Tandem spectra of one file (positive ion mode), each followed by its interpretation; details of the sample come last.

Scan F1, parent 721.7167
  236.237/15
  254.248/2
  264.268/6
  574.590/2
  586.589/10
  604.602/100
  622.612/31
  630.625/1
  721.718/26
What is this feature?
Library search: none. Candidate ion formulas, none certain: C46H93N2O3+ (score 0.35, explains 85%). Elutes at 507 s.

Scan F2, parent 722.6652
  100.113/3
  236.237/11 C16H30N+
  237.241/7
  264.269/4
  369.351/3
  587.594/9
  604.599/18 C40H78NO2+
  605.606/100 C44H77+
  622.610/6 C40H80NO3+
  623.615/33 C44H79O+ loss of CH9NO4
Best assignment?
Tentative composition C45H88NO5+. Elutes at 507 s.

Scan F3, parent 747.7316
  252.270/1
  262.253/2
  264.268/15 C18H34N+
  282.279/2
  600.608/2
  612.606/8
  630.618/100 C42H80NO2+
  648.628/38 C42H82NO3+ loss of C6H13N
  747.732/32 precursor
Best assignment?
Tentatively the lipid Cer 48:3;O2 (C48H91NO3, [M+NH4]+). Elutes at 507 s.

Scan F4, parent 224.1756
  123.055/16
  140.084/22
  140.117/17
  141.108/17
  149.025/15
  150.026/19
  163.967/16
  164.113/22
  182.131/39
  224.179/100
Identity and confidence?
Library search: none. Formula: undetermined. Elutes at 508 s.

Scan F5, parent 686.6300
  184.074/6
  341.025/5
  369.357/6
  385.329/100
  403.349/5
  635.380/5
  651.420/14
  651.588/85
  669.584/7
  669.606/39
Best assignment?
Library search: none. Candidate ion formulas, none certain: C41H84NO6+ (score 0.89, explains 64%). The first would be C41H80O6 as [M+NH4]+. If C41H84NO6+: peaks explained: 669.606 C41H81O6+, 651.588 C41H79O5+, 385.329 C23H45O4+. Neutral losses: NH3 to 669.606. Elutes at 509 s.

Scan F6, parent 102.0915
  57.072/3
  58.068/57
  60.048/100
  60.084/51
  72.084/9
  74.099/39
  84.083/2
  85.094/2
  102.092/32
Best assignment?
Tentative composition C5H12NO+. Elutes at 511 s.

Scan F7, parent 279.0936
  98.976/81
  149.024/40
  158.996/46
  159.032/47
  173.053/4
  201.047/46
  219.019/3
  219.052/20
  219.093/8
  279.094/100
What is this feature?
Ion formula C18H16OP+; adduct and structure open. Some main peaks are unassigned, so the spectrum may be mixed. Elutes at 511 s.

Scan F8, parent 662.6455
  252.268/2
  264.268/21 C18H34N+
  278.284/14 C19H36N+
  282.281/4
  296.294/2
  429.369/2
  614.618/3
  626.622/9 C43H80NO+ loss of 2 H2O
  644.633/100 C43H82NO2+ loss of H2O
  662.640/36 precursor
What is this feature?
Tentatively the lipid Cer 43:2;O2 (C43H83NO3, [M+H]+). Elutes at 516 s.

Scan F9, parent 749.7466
  88.113/10 C5H14N+
  264.269/5 C18H34N+
  308.299/4
  433.311/5
  632.630/44 C42H82NO2+
  644.633/23
  650.644/100 C42H84NO3+ loss of C6H13N
  662.643/9 C43H84NO3+ loss of C5H13N
  708.373/8
  749.748/77 precursor
Identity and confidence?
Tentatively the lipid Cer 48:2;O2 (C48H93NO3, [M+NH4]+). This scan alone may not settle the call. Elutes at 517 s.

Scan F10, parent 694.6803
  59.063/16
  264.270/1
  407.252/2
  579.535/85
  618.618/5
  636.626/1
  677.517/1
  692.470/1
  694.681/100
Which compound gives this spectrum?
Reads as inorganic or metal-containing ion. Elutes at 519 s.

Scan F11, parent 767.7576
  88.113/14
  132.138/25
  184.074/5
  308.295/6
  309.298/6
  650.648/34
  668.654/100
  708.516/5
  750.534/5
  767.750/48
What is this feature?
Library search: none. Formula: undetermined. Fragments with one fitting formula: 132.138 C7H18NO+, 88.113 C5H14N+. Elutes at 520 s.

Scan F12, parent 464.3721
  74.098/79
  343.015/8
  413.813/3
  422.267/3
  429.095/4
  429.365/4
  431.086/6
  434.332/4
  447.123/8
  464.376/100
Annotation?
Tentative composition C28H50NO4+. This scan alone may not settle the call. Elutes at 522 s.

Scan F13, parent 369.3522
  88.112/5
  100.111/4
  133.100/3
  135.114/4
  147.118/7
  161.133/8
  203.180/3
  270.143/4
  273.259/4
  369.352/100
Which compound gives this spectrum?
Ion formula C27H45+; adduct and structure open. Elutes at 524 s.

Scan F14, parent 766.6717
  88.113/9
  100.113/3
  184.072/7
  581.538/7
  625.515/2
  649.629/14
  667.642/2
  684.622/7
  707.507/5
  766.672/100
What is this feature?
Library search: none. Formula: undetermined. Fragments with one fitting formula: 88.113 C5H14N+. Elutes at 525 s.

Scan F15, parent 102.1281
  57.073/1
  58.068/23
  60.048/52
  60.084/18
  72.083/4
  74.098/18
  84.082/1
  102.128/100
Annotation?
Tentative composition C6H16N+. Elutes at 526 s.

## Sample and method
Species: Homo sapiens
Run details: material: plasma; clinical group: healthy control; method: reversed-phase LC-MS, positive mode, QTOF; treatment: peak exercise
Study: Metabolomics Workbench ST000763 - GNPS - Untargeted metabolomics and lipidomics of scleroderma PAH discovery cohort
